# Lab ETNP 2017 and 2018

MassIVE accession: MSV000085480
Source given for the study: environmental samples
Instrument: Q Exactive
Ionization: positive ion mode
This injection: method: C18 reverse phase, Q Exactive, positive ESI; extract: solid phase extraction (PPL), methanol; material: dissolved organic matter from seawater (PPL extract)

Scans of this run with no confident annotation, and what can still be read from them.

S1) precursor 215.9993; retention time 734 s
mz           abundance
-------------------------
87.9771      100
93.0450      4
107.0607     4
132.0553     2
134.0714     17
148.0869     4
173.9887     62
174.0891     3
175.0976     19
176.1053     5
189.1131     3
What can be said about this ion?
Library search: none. No formula scored well. Precursor loses C2H2O to 173.9887.

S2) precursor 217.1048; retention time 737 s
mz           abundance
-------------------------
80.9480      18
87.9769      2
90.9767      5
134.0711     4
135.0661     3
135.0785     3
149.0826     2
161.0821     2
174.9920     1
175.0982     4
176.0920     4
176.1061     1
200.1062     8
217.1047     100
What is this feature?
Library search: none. No formula scored well. Low-mass fragments fit 149.0826 C7H9N4+, 135.0661 C6H7N4+, 134.0711 C7H8N3+.

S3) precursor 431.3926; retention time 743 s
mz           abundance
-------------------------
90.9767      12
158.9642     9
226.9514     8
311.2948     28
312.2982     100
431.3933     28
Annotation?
The ion is C25H52NO4+. What was isolated is the M+1 isotope of that ion.
